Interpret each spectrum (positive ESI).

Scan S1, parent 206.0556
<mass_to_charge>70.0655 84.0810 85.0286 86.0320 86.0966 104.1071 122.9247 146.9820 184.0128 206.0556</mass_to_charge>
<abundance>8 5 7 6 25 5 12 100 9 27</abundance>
<label>"C4H8N+" "C5H10N+" "" "" "C5H12N+" "C5H14NO+ choline" "" "C2H5NaO4P+" "" "C5H14NNaO4P+ (precursor)"</label>
ID: [M+Na]+ of C5H14NO4P, probably Phosphocholine, C[N+](C)(C)CCOP(=O)([O-])O. (p = 0.86). RT = 0.2 min.
Chance of each structure for C5H14NO4P [M+Na]+: 0.86 Phosphocholine, C[N+](C)(C)CCOP(=O)([O-])O; 0.14 not listed

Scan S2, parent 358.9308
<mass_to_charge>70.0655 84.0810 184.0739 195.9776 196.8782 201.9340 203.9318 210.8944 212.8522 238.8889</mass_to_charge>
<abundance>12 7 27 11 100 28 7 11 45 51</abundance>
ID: Likely inorganic or metal-containing ion. (p = 0.80). RT = 0.2 min

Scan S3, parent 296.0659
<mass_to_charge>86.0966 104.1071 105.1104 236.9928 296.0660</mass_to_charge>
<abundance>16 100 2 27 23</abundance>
<label>"C5H12N+" "C5H14NO+ choline" "" "C5H11KO6P+ (piece *CCOP(=O)([O-])OCC(O)CO)" "C8H20KNO6P+ (precursor)"</label>
ID: [M+K]+ of C8H20NO6P, probably Glycero-3-phosphocholine, C[N+](C)(C)CCOP(=O)([O-])OCC(O)CO. (p = 0.87). RT = 0.3 min.
Chance of each structure for C8H20NO6P [M+K]+: 0.87 Glycero-3-phosphocholine, C[N+](C)(C)CCOP(=O)([O-])OCC(O)CO; 0.13 not listed

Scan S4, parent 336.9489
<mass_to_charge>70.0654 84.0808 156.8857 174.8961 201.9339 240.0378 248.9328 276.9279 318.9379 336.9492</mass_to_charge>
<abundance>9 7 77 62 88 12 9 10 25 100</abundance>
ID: Likely inorganic or metal-containing ion. (p = 0.80). RT = 0.3 min

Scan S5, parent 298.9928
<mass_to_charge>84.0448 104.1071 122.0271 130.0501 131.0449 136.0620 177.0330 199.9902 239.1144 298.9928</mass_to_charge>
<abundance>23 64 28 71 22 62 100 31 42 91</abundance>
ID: Fragments with one fitting formula: 84.0448 C4H6NO+. Commonly read as 84.0448 (glutamate or glutamine fragment), though other structures fit. RT = 0.3 min

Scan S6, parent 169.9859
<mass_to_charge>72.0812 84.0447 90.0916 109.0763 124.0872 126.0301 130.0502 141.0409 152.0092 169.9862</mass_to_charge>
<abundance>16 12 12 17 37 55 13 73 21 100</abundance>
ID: Not annotated. RT = 0.3 min

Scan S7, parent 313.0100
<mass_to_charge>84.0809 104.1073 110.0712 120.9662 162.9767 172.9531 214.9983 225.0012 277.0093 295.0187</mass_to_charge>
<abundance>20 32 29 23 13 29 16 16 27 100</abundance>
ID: Fragments with one fitting formula: 110.0712 C5H8N3+, 104.1073 C5H14NO+, 84.0809 C5H10N+. Commonly read as 110.0712 (histidine immonium), 104.1073 (choline), 84.0809 (lysine or pipecolate immonium), though other structures fit. RT = 0.3 min

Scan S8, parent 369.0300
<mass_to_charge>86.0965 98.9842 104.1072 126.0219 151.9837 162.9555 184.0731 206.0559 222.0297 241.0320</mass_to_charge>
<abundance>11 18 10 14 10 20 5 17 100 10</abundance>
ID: Fragments with one fitting formula: 104.1072 C5H14NO+, 86.0965 C5H12N+. RT = 0.3 min

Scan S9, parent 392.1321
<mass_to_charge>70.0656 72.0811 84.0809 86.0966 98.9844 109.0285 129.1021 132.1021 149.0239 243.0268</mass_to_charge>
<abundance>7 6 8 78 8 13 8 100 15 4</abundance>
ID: Tentative formulas, best first: C17H23NNaO8+ (score 0.59, explains 87%). If right, neutral C17H23NO8, [M+Na]+. Under C17H23NNaO8+: fragment formulas: 243.0268 C11H8NaO5+, 149.0239 C8H5O3+, 132.1021 C6H14NO2+, 109.0285 C6H5O2+, 86.0966 C5H12N+, 84.0809 C5H10N+, 72.0811 C4H10N+, 70.0656 C4H8N+. RT = 0.4 min

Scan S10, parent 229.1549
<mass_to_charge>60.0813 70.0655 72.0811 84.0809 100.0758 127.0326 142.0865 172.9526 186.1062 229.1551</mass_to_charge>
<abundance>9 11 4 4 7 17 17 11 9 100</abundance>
<label>"C3H10N+" "C4H8N+" "C4H10N+" "C5H10N+" "C5H10NO+" "" "C7H12NO2+" "" "" "C11H21N2O3+ (precursor)"</label>
ID: [M]+ of C11H21N2O3; best candidate, uncertain: Tmap, CC(C(=O)N1CCCC1C(=O)[O-])[N+](C)(C)C. Class: Carboxylic acids and derivatives. This scan alone may not settle the call. (p = 0.67). RT = 0.4 min.
Chance of each structure for C11H20N2O3 [M]+: 0.67 Tmap, CC(C(=O)N1CCCC1C(=O)[O-])[N+](C)(C)C; 0.33 not listed

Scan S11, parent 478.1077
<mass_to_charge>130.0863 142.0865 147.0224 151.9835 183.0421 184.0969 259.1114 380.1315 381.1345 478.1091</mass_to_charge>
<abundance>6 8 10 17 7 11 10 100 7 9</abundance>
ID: Neutral losses: H3PO4 to 380.1315. Fragments with one fitting formula: 142.0865 C7H12NO2+, 130.0863 C6H12NO2+. RT = 0.4 min

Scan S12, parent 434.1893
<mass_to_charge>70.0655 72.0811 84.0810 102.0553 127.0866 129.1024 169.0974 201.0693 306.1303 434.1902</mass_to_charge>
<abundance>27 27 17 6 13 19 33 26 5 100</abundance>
<label>"C4H8N+" "C4H10N+" "C5H10N+" "C4H8NO2+" "C6H11N2O+" "C6H13N2O+" "C8H13N2O2+" "" "C12H24N3O2S2+" "C17H32N5O4S2+ (precursor)"</label>
ID: Best ion formula, uncertain: C17H32N5O4S2+. (p = 0.64). RT = 0.4 min

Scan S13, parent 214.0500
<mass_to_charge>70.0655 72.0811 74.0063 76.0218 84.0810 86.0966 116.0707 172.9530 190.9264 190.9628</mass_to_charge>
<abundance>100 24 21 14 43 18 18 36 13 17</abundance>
<label>"C4H8N+" "C4H10N+" "C2H4NS+" "C2H6NS+" "C5H10N+" "C5H12N+" "C5H10NO2+" "" "" ""</label>
ID: Best ion formula, uncertain: C7H13NNaO3S+. (p = 0.52). RT = 0.4 min.
Chance of each structure for C7H13NO3S [M+Na]+: 0.20 N-acetyl-dl-methionine, CSCCC(NC(C)=O)C(=O)O; 0.80 not listed

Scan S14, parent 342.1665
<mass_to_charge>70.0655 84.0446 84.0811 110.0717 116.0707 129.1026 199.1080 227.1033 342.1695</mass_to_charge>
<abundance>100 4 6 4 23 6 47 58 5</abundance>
<label>"C4H8N+" "C4H6NO+" "C5H10N+" "C5H8N3+" "C5H10NO2+" "C6H13N2O+" "C9H15N2O3+" "C10H15N2O4+" "C15H24N3O6+ (precursor)"</label>
ID: [M+H]+ of C15H23N3O6; probably Pro-Glu-Pro, O=C(O)CCC(NC(=O)C1CCCN1)C(=O)N1CCCC1C(=O)O or a near isomer. Class: Polypeptides. (p = 0.73). RT = 0.4 min.
Chance of each structure for C15H23N3O6 [M+H]+: 0.73 Pro-Glu-Pro, O=C(O)CCC(NC(=O)C1CCCN1)C(=O)N1CCCC1C(=O)O; 0.27 not listed

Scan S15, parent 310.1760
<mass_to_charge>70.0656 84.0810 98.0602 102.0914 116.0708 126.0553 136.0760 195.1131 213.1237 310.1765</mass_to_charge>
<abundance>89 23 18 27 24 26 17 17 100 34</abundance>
<label>"C4H8N+" "C5H10N+" "C5H8NO+" "C5H12NO+" "C5H10NO2+" "C6H8NO2+" "C8H10NO+" "C10H15N2O2+" "C10H17N2O3+" "C15H24N3O4+ (precursor)"</label>
ID: [M+H]+ of C15H23N3O4; probably Pro-Pro-Pro, O=C(O)C1CCCN1C(=O)C1CCCN1C(=O)C1CCCN1 or a near isomer. Class: Polypeptides. (p = 0.72). RT = 0.4 min.
Chance of each structure for C15H23N3O4 [M+H]+: 0.72 Pro-Pro-Pro, O=C(O)C1CCCN1C(=O)C1CCCN1C(=O)C1CCCN1; 0.28 not listed

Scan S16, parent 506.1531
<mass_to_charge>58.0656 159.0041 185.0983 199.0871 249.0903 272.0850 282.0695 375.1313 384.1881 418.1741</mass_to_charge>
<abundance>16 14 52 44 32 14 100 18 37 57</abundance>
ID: Fragments with one fitting formula: 58.0656 C3H8N+. RT = 0.4 min

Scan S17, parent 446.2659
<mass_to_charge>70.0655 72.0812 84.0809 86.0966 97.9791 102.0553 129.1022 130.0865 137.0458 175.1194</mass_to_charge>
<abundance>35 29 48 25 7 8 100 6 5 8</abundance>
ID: Fragments with one fitting formula: 130.0865 C6H12NO2+, 129.1022 C6H13N2O+, 102.0553 C4H8NO2+, 86.0966 C5H12N+, 84.0809 C5H10N+, 72.0812 C4H10N+, 70.0655 C4H8N+. Commonly read as 86.0966 (leucine or isoleucine immonium), 84.0809 (lysine or pipecolate immonium), 70.0655 (proline immonium), though other structures fit. RT = 0.4 min

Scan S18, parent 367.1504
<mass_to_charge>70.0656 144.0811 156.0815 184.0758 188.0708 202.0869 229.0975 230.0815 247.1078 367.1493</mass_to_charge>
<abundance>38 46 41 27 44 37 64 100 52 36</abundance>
<label>"C4H8N+" "C10H10N+" "C11H10N+" "C12H10NO+" "C11H10NO2+" "C12H12NO2+" "C13H13N2O2+" "C13H12NO3+" "C13H15N2O3+" "C17H23N2O7+ (precursor)"</label>
ID: [M+H]+ of C17H22N2O7; best candidate, uncertain: Tryptophan 2-C-mannoside, NC(Cc1c(C2OC(CO)C(O)C(O)C2O)[nH]c2ccccc12)C(=O)O. (p = 0.54). RT = 0.5 min.
Chance of each structure for C17H22N2O7 [M+H]+: 0.54 Tryptophan 2-C-mannoside, NC(Cc1c(C2OC(CO)C(O)C(O)C2O)[nH]c2ccccc12)C(=O)O; 0.12 1-beta-D-Glucopyranosyl-L-tryptophan, NC(Cc1cn(C2OC(CO)C(O)C(O)C2O)c2ccccc12)C(=O)O; 0.07 O=C(O)C1Cc2c([nH]c3ccccc23)C(C(O)C(O)C(O)C(O)CO)N1; 0.03 NC(Cc1c[nH]c2ccccc12)C(=O)OC1C(O)OC(CO)C(O)C1O; 0.24 not listed

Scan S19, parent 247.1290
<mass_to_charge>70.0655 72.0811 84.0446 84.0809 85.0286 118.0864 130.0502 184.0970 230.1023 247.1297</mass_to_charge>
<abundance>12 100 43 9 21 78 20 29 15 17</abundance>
<label>"C4H8N+" "C4H10N+" "C4H6NO+" "C5H10N+" "C4H5O2+" "C5H12NO2+" "C5H8NO3+" "C9H14NO3+" "C10H16NO5+" "C10H19N2O5+ (precursor)"</label>
ID: [M+H]+ of C10H18N2O5; best candidate, uncertain: gamma-glutamylvaline, CC(C)C(NC(=O)CCC(N)C(=O)O)C(=O)O. (p = 0.69). RT = 0.5 min.
Chance of each structure for C10H18N2O5 [M+H]+: 0.69 gamma-glutamylvaline, CC(C)C(NC(=O)CCC(N)C(=O)O)C(=O)O; 0.04 2-amino-5-[[(1S)-1-carboxybutyl]amino]-5-oxopentanoic acid, CCCC(NC(=O)CCC(N)C(=O)O)C(=O)O; 0.27 not listed

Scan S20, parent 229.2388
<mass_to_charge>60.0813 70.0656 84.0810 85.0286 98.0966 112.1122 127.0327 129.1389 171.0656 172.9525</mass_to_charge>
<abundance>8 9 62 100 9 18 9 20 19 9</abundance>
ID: Likely formula C12H28N4 ([M+H]+, ion C12H29N4+). RT = 0.5 min

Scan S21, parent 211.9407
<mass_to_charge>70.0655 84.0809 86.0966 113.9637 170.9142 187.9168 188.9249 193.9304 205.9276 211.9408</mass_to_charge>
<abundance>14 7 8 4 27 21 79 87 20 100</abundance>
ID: Likely inorganic or metal-containing ion. (p = 0.80). RT = 0.5 min

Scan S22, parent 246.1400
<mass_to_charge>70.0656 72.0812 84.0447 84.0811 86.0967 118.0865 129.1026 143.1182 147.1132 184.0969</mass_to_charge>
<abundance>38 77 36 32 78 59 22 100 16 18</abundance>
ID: Fragments with one fitting formula: 143.1182 C7H15N2O+, 129.1026 C6H13N2O+. RT = 0.5 min

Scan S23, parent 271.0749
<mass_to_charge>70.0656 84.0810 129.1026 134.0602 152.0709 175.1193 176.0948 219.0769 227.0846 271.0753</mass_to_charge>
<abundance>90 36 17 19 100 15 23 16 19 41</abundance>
<label>"C4H8N+" "C5H10N+" "" "C8H8NO+" "C8H10NO2+" "" "C10H12N2O+•" "C11H11N2O3+" "C10H15N2O2S+" "C11H15N2O4S+ (precursor)"</label>
ID: Best ion formula, uncertain: C11H15N2O4S+. (p = 0.77). RT = 0.5 min.
Chance of each structure for C11H14N2O4S [M+H]+: 0.35 Cc1ncc(CO)c(C2NC(C(=O)O)CS2)c1O; 0.05 Cc1ncc(CO)c(C=NC(CS)C(=O)O)c1O (in silico); 0.60 not listed

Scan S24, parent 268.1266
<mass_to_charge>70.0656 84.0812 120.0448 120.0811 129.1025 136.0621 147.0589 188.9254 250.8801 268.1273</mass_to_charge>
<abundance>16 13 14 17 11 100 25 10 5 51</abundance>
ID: Best ion formula, uncertain: C10H19N3NaO4+. This scan alone may not settle the call. RT = 0.5 min

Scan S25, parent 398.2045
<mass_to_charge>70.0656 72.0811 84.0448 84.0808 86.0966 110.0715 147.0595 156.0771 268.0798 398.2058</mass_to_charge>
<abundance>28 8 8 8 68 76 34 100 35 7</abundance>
<label>"C4H8N+" "C4H10N+" "C4H6NO+" "C5H10N+" "C5H12N+" "C5H8N3+" "" "C6H10N3O2+" "C10H12N4O5+•" "C17H28N5O6+ (precursor)"</label>
ID: Best ion formula, uncertain: C17H28N5O6+. (p = 0.66). RT = 0.5 min

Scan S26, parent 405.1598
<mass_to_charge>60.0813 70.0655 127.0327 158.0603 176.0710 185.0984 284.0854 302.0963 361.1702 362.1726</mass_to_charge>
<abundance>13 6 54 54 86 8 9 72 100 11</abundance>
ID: Tentative formulas, best first: C19H25N4O4S+ (score 0.56, explains 88%). If right, neutral C19H24N4O4S, [M+H]+. Under C19H25N4O4S+: assigned ions: 361.1702 C18H25N4O2S+, 302.0963 C15H16N3O2S+, 284.0854 C15H14N3OS+, 176.0710 C10H10NO2+, 158.0603 C10H8NO+, 127.0327 C5H7N2S+, 70.0655 C4H8N+, 60.0813 C3H10N+. Neutral losses: CO2 to 361.1702. RT = 0.5 min

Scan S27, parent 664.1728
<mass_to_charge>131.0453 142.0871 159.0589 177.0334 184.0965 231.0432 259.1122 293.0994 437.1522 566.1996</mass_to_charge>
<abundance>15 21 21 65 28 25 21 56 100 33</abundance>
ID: Fragments with one fitting formula: 142.0871 C7H12NO2+. RT = 0.5 min

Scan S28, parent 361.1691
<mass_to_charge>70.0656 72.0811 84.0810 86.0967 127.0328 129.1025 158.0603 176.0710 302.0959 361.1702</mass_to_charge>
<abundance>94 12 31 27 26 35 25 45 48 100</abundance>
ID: Tentative formulas, best first: C18H25N4O2S+ (score 0.29, explains 93%). Neutral losses: C3H9N to 302.0959. Fragments with one fitting formula: 129.1025 C6H13N2O+, 86.0967 C5H12N+, 84.0810 C5H10N+, 72.0811 C4H10N+, 70.0656 C4H8N+. Commonly read as 86.0967 (leucine or isoleucine immonium), 84.0810 (lysine or pipecolate immonium), 70.0656 (proline immonium), though other structures fit. RT = 0.5 min

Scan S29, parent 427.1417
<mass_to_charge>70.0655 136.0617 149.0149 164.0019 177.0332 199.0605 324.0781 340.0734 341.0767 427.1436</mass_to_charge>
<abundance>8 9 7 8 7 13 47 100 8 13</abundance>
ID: Fragments with one fitting formula: 70.0655 C4H8N+. RT = 0.5 min

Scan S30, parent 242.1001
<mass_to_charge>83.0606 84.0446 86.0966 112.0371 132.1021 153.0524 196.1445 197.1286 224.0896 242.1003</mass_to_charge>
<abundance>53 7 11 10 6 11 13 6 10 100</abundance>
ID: Ion formula C9H17NNaO5+; adduct and structure open. RT = 0.5 min

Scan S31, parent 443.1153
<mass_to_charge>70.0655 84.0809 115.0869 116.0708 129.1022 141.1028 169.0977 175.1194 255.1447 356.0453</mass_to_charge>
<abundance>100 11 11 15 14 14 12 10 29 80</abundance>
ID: Fragments with one fitting formula: 169.0977 C8H13N2O2+, 141.1028 C7H13N2O+, 116.0708 C5H10NO2+, 115.0869 C5H11N2O+, 84.0809 C5H10N+, 70.0655 C4H8N+. Commonly read as 70.0655 (proline immonium), though other structures fit. RT = 0.6 min

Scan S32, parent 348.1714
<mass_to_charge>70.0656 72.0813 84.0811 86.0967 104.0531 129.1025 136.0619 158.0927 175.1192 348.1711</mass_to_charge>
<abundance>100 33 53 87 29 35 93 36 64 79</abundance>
<label>"C4H8N+" "C4H10N+" "C5H10N+" "C5H12N+" "C4H10NS+" "C6H13N2O+" "C5H6N5+" "C6H12N3O2+" "C6H15N4O2+" "C13H26N5O4S+ (precursor)"</label>
ID: Best ion formula, uncertain: C13H26N5O4S+. (p = 0.68). RT = 0.6 min

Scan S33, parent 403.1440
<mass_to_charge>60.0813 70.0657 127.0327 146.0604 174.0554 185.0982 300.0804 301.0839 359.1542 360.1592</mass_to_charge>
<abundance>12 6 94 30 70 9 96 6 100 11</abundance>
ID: Tentative formulas, best first: C19H23N4O4S+ (score 0.70, explains 90%). If right, neutral C19H22N4O4S, [M+H]+. Under C19H23N4O4S+: assigned ions: 359.1542 C18H23N4O2S+, 300.0804 C15H14N3O2S+, 174.0554 C10H8NO2+, 146.0604 C9H8NO+, 127.0327 C5H7N2S+, 70.0657 C4H8N+, 60.0813 C3H10N+. Neutral losses: CO2 to 359.1542. RT = 0.6 min

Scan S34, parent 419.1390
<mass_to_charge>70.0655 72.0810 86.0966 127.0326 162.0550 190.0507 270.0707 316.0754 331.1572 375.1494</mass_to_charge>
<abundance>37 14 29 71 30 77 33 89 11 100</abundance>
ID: Tentative formulas, best first: C19H23N4O5S+ (score 0.45, explains 86%). Neutral losses: CO2 to 375.1494. Fragments with one fitting formula: 86.0966 C5H12N+, 72.0810 C4H10N+, 70.0655 C4H8N+. Commonly read as 86.0966 (leucine or isoleucine immonium), 70.0655 (proline immonium), though other structures fit. RT = 0.6 min

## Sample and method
Source: Mus musculus
Mass spectrometer: Q Exactive
Material: colon
Extract: methanol-water (1:1)
Method: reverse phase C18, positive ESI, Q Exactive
Data set: ABX 3D Mouse Plates 1-16
